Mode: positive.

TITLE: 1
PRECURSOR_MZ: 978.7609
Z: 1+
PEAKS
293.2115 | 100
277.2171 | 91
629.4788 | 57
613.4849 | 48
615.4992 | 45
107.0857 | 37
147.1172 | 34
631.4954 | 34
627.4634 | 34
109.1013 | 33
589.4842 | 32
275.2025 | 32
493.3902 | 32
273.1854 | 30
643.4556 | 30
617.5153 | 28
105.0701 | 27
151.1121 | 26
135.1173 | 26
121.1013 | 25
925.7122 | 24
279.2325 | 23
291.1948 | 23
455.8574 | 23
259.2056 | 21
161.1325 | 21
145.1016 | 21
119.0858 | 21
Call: By mass alone: 161.1325 C12H17+, 151.1121 C10H15O+, 147.1172 C11H15+, 145.1016 C11H13+, 119.0858 C9H11+, 109.1013 C8H13+, 107.0857 C8H11+, 105.0701 C8H9+. Formula: undetermined. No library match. RT = 348 s Collision energy 35.

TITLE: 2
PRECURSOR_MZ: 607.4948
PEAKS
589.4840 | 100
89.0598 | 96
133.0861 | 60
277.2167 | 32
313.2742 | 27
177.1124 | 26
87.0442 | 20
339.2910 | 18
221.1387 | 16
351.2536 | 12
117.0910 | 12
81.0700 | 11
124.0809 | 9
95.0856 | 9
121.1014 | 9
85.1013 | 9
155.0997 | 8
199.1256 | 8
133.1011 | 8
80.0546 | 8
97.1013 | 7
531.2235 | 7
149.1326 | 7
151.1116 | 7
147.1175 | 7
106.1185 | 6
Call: Ion formula probably C37H67O6+. The spectrum may be mixed. RT = 346 s Collision energy 35.
Peak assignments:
  81.0700 C6H9+
  85.1013 C6H13+
  87.0442 C4H7O2+
  95.0856 C7H11+
  97.1013 C7H13+
  117.0910 C6H13O2+
  133.1011 C10H13+
  147.1175 C11H15+
  149.1326 C11H17+
  151.1116 C10H15O+
  277.2167 C18H29O2+
  313.2742 C19H37O3+
  339.2910 C21H39O3+
  351.2536 C21H35O4+
  589.4840 C37H65O5+ loss of H2O

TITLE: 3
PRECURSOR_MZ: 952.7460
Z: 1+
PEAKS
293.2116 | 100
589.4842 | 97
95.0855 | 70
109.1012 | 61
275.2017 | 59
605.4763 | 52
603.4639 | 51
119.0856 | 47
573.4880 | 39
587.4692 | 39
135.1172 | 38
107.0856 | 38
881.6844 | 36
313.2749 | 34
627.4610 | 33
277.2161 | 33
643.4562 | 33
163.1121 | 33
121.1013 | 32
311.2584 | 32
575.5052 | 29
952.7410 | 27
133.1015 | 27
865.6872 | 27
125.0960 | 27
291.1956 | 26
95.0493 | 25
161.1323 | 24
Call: By mass alone: 163.1121 C11H15O+, 161.1323 C12H17+, 133.1015 C10H13+, 125.0960 C8H13O+, 119.0856 C9H11+, 109.1012 C8H13+, 107.0856 C8H11+, 95.0855 C7H11+, 95.0493 C6H7O+. Formula: undetermined. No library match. RT = 347 s Collision energy 35.

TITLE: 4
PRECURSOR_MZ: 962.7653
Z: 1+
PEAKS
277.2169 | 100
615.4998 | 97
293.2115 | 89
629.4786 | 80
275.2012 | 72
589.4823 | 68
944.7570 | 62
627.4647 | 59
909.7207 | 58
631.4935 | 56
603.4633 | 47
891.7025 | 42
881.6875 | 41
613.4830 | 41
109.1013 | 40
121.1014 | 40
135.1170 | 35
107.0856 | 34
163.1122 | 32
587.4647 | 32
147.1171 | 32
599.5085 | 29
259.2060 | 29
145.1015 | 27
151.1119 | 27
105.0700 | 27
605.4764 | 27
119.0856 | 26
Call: By mass alone: 163.1122 C11H15O+, 151.1119 C10H15O+, 147.1171 C11H15+, 145.1015 C11H13+, 119.0856 C9H11+, 109.1013 C8H13+, 107.0856 C8H11+, 105.0700 C8H9+. Formula: undetermined. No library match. RT = 349 s Collision energy 35.

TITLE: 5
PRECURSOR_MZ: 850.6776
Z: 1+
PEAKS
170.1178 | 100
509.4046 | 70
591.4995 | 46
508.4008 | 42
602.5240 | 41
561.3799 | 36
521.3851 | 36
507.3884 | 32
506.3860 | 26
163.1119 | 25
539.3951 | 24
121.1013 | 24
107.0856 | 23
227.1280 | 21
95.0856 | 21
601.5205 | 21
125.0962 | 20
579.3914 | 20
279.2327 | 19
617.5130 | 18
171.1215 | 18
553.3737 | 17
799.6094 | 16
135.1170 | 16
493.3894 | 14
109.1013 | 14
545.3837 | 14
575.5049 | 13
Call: By mass alone: 170.1178 C9H16NO2+, 163.1119 C11H15O+, 125.0962 C8H13O+, 109.1013 C8H13+, 107.0856 C8H11+, 95.0856 C7H11+. Formula: undetermined. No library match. RT = 347 s Collision energy 35.

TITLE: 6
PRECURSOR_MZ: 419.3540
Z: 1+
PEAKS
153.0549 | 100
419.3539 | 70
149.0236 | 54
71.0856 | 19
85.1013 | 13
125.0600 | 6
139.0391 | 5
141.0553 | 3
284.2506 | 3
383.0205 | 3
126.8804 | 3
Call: By mass alone: 153.0549 C8H9O3+, 125.0600 C7H9O2+, 85.1013 C6H13+, 71.0856 C5H11+. Formula: undetermined. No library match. The spectrum may be mixed. RT = 348 s Collision energy 35.

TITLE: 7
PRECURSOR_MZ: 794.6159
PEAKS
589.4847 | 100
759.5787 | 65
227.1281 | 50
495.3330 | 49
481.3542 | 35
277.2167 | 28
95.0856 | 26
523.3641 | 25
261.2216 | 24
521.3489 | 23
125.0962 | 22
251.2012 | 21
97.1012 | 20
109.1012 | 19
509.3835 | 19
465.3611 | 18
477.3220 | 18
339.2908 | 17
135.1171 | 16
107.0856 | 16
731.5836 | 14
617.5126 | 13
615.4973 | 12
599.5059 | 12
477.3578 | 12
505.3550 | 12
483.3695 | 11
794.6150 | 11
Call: Losses from the precursor: H2O + NH3 to 759.5787. By mass alone: 125.0962 C8H13O+, 109.1012 C8H13+, 107.0856 C8H11+, 97.1012 C7H13+, 95.0856 C7H11+. Formula: undetermined. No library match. RT = 347 s Collision energy 35.

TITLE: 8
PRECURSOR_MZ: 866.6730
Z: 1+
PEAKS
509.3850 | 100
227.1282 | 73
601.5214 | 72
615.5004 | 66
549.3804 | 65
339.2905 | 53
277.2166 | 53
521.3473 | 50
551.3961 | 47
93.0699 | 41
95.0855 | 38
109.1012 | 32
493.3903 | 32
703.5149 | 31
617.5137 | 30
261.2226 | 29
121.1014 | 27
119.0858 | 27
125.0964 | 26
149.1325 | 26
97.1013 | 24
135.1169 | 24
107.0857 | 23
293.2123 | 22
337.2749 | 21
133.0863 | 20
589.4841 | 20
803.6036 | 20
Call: By mass alone: 149.1325 C11H17+, 133.0863 C6H13O3+, 125.0964 C8H13O+, 119.0858 C9H11+, 109.1012 C8H13+, 107.0857 C8H11+, 97.1013 C7H13+, 95.0855 C7H11+, 93.0699 C7H9+. Formula: undetermined. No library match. RT = 347 s Collision energy 35.

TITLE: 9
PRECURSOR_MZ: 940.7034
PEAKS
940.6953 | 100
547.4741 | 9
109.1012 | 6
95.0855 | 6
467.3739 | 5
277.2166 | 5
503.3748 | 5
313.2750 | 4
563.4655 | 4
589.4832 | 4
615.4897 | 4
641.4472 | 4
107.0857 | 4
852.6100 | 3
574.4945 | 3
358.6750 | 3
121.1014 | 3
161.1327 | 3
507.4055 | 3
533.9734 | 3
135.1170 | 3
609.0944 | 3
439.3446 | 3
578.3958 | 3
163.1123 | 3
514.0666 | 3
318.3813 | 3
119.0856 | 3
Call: By mass alone: 163.1123 C11H15O+, 161.1327 C12H17+, 119.0856 C9H11+, 109.1012 C8H13+, 107.0857 C8H11+, 95.0855 C7H11+. Formula: undetermined. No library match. RT = 348 s Collision energy 35.

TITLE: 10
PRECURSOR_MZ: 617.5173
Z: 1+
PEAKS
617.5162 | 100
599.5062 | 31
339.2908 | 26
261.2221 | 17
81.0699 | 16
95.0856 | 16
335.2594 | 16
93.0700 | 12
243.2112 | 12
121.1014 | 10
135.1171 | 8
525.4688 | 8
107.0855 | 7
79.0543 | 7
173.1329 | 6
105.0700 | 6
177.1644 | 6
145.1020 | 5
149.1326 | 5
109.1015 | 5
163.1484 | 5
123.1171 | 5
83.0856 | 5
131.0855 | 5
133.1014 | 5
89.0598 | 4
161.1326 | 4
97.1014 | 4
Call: Ion formula probably C39H69O5+. Estimated probability 0.70. RT = 346 s Collision energy 35.
Peak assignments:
  79.0543 C6H7+
  81.0699 C6H9+
  83.0856 C6H11+
  93.0700 C7H9+
  95.0856 C7H11+
  97.1014 C7H13+
  105.0700 C8H9+
  107.0855 C8H11+
  109.1015 C8H13+
  123.1171 C9H15+
  131.0855 C10H11+
  133.1014 C10H13+
  145.1020 C11H13+
  149.1326 C11H17+
  161.1326 C12H17+
  163.1484 C12H19+
  173.1329 C13H17+
  177.1644 C13H21+
  243.2112 C18H27+
  261.2221 C18H29O+
  335.2594 C21H35O3+
  339.2908 C21H39O3+
  525.4688 C36H61O2+ loss of C3H8O3
  599.5062 C39H67O4+ loss of H2O
  617.5162 C39H69O5+ precursor

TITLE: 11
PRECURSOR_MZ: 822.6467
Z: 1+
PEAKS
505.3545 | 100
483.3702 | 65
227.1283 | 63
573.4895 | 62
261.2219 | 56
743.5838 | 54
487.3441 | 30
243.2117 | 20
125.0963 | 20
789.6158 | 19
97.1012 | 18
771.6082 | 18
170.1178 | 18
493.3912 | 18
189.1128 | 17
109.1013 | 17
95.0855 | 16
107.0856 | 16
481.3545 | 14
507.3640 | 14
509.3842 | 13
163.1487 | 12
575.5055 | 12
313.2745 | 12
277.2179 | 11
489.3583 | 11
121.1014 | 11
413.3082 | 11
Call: By mass alone: 170.1178 C9H16NO2+, 163.1487 C12H19+, 125.0963 C8H13O+, 109.1013 C8H13+, 107.0856 C8H11+, 97.1012 C7H13+, 95.0855 C7H11+. Formula: undetermined. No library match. RT = 349 s Collision energy 35.

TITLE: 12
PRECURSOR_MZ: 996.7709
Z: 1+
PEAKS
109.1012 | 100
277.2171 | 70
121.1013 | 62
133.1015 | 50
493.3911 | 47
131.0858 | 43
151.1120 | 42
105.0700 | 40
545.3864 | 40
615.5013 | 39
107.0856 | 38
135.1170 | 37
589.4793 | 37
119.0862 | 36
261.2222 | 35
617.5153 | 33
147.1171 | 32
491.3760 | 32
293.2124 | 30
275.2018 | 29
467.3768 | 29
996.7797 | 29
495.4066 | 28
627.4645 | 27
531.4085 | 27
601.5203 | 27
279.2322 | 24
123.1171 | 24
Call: By mass alone: 151.1120 C10H15O+, 147.1171 C11H15+, 133.1015 C10H13+, 131.0858 C10H11+, 123.1171 C9H15+, 119.0862 C9H11+, 109.1012 C8H13+, 107.0856 C8H11+, 105.0700 C8H9+. Formula: undetermined. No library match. RT = 349 s Collision energy 35.

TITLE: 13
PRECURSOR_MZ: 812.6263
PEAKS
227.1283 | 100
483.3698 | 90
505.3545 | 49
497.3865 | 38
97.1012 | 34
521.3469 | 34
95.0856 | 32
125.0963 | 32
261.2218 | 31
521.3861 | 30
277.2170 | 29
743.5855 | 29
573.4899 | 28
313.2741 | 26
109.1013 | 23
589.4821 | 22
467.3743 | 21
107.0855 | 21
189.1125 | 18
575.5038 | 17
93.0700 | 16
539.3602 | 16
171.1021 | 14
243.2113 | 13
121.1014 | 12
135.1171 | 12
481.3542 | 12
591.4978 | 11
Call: By mass alone: 171.1021 C9H15O3+, 125.0963 C8H13O+, 109.1013 C8H13+, 107.0855 C8H11+, 97.1012 C7H13+, 95.0856 C7H11+, 93.0700 C7H9+. Formula: undetermined. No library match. RT = 347 s Collision energy 35.

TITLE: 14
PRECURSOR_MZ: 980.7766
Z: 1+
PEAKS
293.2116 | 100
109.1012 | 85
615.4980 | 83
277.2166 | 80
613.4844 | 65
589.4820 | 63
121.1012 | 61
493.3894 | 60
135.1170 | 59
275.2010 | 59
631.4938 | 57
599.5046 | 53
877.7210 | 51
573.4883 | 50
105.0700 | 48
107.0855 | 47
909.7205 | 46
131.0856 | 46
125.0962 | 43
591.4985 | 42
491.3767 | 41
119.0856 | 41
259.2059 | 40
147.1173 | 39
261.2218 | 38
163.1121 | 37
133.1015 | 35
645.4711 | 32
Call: By mass alone: 163.1121 C11H15O+, 147.1173 C11H15+, 133.1015 C10H13+, 131.0856 C10H11+, 125.0962 C8H13O+, 119.0856 C9H11+, 109.1012 C8H13+, 107.0855 C8H11+, 105.0700 C8H9+. Formula: undetermined. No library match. RT = 347 s Collision energy 35.

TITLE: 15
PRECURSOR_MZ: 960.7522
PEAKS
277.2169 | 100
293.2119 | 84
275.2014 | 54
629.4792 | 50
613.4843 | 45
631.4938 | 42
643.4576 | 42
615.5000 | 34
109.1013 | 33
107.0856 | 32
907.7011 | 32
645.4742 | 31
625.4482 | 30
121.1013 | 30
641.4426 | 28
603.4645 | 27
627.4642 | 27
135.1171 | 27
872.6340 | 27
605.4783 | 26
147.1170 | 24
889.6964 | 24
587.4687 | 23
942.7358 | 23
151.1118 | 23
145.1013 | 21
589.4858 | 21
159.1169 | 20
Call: By mass alone: 159.1169 C12H15+, 151.1118 C10H15O+, 147.1170 C11H15+, 145.1013 C11H13+, 109.1013 C8H13+, 107.0856 C8H11+. Formula: undetermined. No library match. RT = 348 s Collision energy 35.

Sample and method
Organism or sample type: Homo sapiens
MS platform: Obitrap ID-X Tribrid
This injection: time: 2-10 days (fresh, pre-placement); decomposition stage: Fresh; clinical group: deceased body donor; material: tibial bone; method: reversed-phase C18, positive ESI, lipidomics
Study: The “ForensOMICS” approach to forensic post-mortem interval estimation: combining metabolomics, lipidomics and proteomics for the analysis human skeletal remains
